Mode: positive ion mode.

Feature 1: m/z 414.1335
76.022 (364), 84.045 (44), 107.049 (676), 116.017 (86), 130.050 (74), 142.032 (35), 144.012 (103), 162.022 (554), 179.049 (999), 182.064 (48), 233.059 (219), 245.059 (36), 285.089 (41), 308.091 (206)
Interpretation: [M+H]+ of C17H23N3O7S; a weak lead is S-(4-Hydroxybenzyl)glutathione, NC(CCC(=O)NC(CSCc1ccc(O)cc1)C(=O)NCC(=O)O)C(=O)O or something close to it. Estimated probability 0.65. Retention time: 93 s.
Assigned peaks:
  76.022: C2H6NS+
  84.045: C4H6NO+
  107.049: C7H7O+
  116.017: C4H6NOS+
  130.050: C5H8NO3+
  144.012: C5H6NO2S+
  162.022: C5H8NO3S+
  182.064: C9H12NOS+
  308.091: C10H18N3O6S+
Structure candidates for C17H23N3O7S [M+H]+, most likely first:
  0.17 S-(4-Hydroxybenzyl)glutathione, NC(CCC(=O)NC(CSCc1ccc(O)cc1)C(=O)NCC(=O)O)C(=O)O
  0.03 NC(CCC(=O)NC(CSCc1ccccc1O)C(=O)NCC(=O)O)C(=O)O
  0.80 none of these

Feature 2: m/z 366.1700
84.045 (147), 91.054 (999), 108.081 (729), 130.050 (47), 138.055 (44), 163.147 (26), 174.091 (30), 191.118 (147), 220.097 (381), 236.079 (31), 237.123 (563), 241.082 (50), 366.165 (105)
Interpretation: Ranked ion formulas (unconfirmed): C14H28N3O6S+ (89% of fragment height). Top candidate: [M+H]+ of C14H27N3O6S. If C14H28N3O6S+: peaks explained: 237.123 C12H17N2O3+, 220.097 C12H14NO3+, 191.118 C11H15N2O+, 138.055 C7H8NO2+, 130.050 C5H8NO3+, 108.081 C7H10N+, 91.054 C7H7+, 84.045 C4H6NO+. Retention time: 100 s.

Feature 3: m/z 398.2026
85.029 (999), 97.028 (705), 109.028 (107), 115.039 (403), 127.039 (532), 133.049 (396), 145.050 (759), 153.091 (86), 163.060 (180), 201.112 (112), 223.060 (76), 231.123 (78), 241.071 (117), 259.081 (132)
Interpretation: [M+NH4]+ of C16H28O10; a weak lead is C=C(C)CCOC1OC(COC2OCC(O)C(O)C2O)C(O)C(O)C1O or something close to it. Estimated probability 0.52. Retention time: 107 s.
Assigned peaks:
  85.029: C4H5O2+
  97.028: C5H5O2+
  109.028: C6H5O2+
  115.039: C5H7O3+
  127.039: C6H7O3+
  133.049: C5H9O4+
  145.050: C6H9O4+
  153.091: C9H13O2+
  163.060: C6H11O5+
  201.112: C10H17O4+
  231.123: C11H19O5+
Structure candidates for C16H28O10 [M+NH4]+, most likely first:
  0.08 C=C(C)CCOC1OC(COC2OCC(O)C(O)C2O)C(O)C(O)C1O
  0.05 C=C(C)CCOC1OC(COC2OC(CO)C(O)C2O)C(O)C(O)C1O
  0.05 CCC=CCOC1OC(COC2OCC(O)C(O)C2O)C(O)C(O)C1O
  0.82 none of these

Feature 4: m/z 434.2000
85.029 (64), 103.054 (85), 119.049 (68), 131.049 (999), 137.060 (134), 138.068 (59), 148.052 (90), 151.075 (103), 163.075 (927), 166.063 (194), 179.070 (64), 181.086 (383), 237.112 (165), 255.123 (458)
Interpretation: [M+NH4]+ of C19H28O10; a weak lead is COc1cc(C=CCO)ccc1OC(CO)COC1OC(CO)C(O)C(O)C1O or something close to it. Estimated probability 0.52. Retention time: 108 s.
Assigned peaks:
  85.029: C4H5O2+
  103.054: C8H7+
  119.049: C8H7O+
  131.049: C9H7O+
  137.060: C8H9O2+
  151.075: C9H11O2+
  163.075: C10H11O2+
  166.063: C9H10O3+•
  179.070: C10H11O3+
  181.086: C10H13O3+
  237.112: C13H17O4+
  255.123: C13H19O5+
Structure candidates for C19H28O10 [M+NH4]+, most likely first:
  0.28 COc1cc(C=CCO)ccc1OC(CO)COC1OC(CO)C(O)C(O)C1O
  0.13 COc1cc(C=CCOC(CO)COC2OC(CO)C(O)C(O)C2O)ccc1O
  0.59 none of these

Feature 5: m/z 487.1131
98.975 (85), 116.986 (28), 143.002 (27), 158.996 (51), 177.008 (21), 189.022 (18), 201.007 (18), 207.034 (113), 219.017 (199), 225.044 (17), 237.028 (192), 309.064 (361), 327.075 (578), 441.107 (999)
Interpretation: Reads as metal adduct ion. Estimated probability 0.55. Retention time: 109 s.

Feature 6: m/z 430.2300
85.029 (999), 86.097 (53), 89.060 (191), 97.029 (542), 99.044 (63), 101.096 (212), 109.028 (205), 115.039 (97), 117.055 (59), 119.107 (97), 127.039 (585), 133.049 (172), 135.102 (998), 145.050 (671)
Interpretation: C17H36NO11+; most likely C17H32O11 as [M+NH4]+. No structure assigned. Estimated probability 0.89. Retention time: 113 s.
Assigned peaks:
  85.029: C4H5O2+
  89.060: C4H9O2+
  97.029: C5H5O2+
  99.044: C5H7O2+
  101.096: C6H13O+
  109.028: C6H5O2+
  115.039: C5H7O3+
  117.055: C5H9O3+
  119.107: C6H15O2+
  127.039: C6H7O3+
  133.049: C5H9O4+
  135.102: C6H15O3+
  145.050: C6H9O4+

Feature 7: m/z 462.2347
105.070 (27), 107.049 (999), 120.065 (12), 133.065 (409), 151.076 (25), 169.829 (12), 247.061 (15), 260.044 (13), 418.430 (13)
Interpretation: Ion formula probably C21H36NO10+. A better scan would help confirm this. Estimated probability 0.76. Retention time: 115 s.
Assigned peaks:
  107.049: C7H7O+
  133.065: C9H9O+

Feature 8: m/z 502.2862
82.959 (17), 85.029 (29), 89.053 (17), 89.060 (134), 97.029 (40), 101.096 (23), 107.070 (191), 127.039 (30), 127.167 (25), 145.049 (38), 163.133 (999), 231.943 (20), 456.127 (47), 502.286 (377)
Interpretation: Ion formula probably C21H44NO12+. Estimated probability 0.68. Retention time: 131 s.
Assigned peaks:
  89.060: C4H9O2+
  107.070: C4H11O3+
  163.133: C8H19O3+
  502.286: C21H44NO12+ precursor

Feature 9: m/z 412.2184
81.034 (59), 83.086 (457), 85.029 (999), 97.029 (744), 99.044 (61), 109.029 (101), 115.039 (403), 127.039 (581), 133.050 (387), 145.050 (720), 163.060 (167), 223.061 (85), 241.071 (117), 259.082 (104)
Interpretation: [M+NH4]+ of C17H30O10; probably 3-Hexenylvicianoside, CCC=CCCOC1OC(COC2OCC(O)C(O)C2O)C(O)C(O)C1O or a near isomer. Estimated probability 0.75. Retention time: 136 s.
Assigned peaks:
  81.034: C5H5O+
  83.086: C6H11+
  85.029: C4H5O2+
  97.029: C5H5O2+
  99.044: C5H7O2+
  109.029: C6H5O2+
  115.039: C5H7O3+
  127.039: C6H7O3+
  133.050: C5H9O4+
  145.050: C6H9O4+
  163.060: C6H11O5+
  223.061: C11H11O5+
Structure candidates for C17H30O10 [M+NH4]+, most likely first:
  0.40 3-Hexenylvicianoside, CCC=CCCOC1OC(COC2OCC(O)C(O)C2O)C(O)C(O)C1O
  0.09 CCC=CCCOC1OC(COC2OC(CO)C(O)C2O)C(O)C(O)C1O
  0.04 CCC=CCCOC1OC(COC2OCC(O)(CO)C2O)C(O)C(O)C1O
  0.47 none of these

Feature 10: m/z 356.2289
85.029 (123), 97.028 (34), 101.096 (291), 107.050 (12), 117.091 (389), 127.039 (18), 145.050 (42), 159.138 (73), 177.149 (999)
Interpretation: C15H34NO8+; most likely C15H30O8 as [M+NH4]+. No structure assigned. Estimated probability 0.72. Retention time: 140 s.
Assigned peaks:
  85.029: C4H5O2+
  101.096: C6H13O+
  117.091: C6H13O2+
  145.050: C6H9O4+
  159.138: C9H19O2+
  177.149: C9H21O3+

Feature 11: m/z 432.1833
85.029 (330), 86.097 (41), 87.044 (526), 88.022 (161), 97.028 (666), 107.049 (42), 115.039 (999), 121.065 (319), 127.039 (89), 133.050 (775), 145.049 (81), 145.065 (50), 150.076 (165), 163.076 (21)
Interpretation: Ranked ion formulas (unconfirmed): C23H30NO5S+ (95% of fragment height). Small ions: 150.076 C5H12NO4+, 133.050 C5H9O4+, 127.039 C6H7O3+, 121.065 C8H9O+, 115.039 C5H7O3+, 97.028 C5H5O2+, 87.044 C4H7O2+, 85.029 C4H5O2+. Retention time: 141 s.

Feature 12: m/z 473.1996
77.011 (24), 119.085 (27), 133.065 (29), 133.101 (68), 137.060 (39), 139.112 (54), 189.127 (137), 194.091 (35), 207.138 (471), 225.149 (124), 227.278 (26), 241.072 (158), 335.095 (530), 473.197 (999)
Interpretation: Small ions: 139.112 C9H15O+, 137.060 C8H9O2+, 133.101 C10H13+, 119.085 C9H11+. Retention time: 150 s.

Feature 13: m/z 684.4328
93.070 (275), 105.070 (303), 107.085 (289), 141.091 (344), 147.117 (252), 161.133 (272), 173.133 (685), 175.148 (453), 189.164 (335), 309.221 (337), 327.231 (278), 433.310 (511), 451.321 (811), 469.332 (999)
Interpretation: C36H62NO11+; most likely C36H58O11 as [M+NH4]+. No structure assigned. Estimated probability 0.94. Retention time: 157 s.
Assigned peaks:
  93.070: C7H9+
  105.070: C8H9+
  107.085: C8H11+
  141.091: C8H13O2+
  147.117: C11H15+
  161.133: C12H17+
  173.133: C13H17+
  175.148: C13H19+
  189.164: C14H21+
  309.221: C22H29O+
  327.231: C22H31O2+

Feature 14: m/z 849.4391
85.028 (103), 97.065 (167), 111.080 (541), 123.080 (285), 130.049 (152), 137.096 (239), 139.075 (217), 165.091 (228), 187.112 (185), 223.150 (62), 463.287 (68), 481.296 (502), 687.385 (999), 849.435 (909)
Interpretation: Losses from the precursor: C6H10O5 to 687.385. Small ions: 137.096 C9H13O+, 123.080 C8H11O+, 111.080 C7H11O+, 97.065 C6H9O+, 85.028 C4H5O2+. Retention time: 161 s.

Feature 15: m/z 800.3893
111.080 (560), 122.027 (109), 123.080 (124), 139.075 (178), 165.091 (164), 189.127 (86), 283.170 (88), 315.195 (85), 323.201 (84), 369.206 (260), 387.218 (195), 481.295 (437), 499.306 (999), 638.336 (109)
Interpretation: C39H62NO14S+; most likely C39H61NO14S as [M+H]+. No structure assigned. Likely class: Steroids and steroid derivatives. Estimated probability 0.76. Retention time: 161 s.
Assigned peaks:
  111.080: C7H11O+
  122.027: C3H8NO2S+
  123.080: C8H11O+
  139.075: C8H11O2+
  165.091: C10H13O2+
  189.127: C13H17O+
  283.170: C19H23O2+
  315.195: C20H27O3+
  323.201: C22H27O2+
  369.206: C23H29O4+
  387.218: C23H31O5+
  481.295: C30H41O5+
  499.306: C30H43O6+
  638.336: C33H52NO9S+
Structure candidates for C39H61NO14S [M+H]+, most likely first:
  0.14 CC1(C)C(=O)C(OC2OC(CO)C(O)C(O)C2O)CC2C1=CCC1C2(C)C(=O)CC2(C)C(C(C)(O)C(=O)CC(SCC(N)C(=O)O)C(C)(C)O)C(O)CC12C (in silico)
  0.86 none of these

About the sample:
Species: Cucumis melo
Instrument: Q Exactive
Sample: time: 5 days; material: root, start section
Study: bacterized roots
Repository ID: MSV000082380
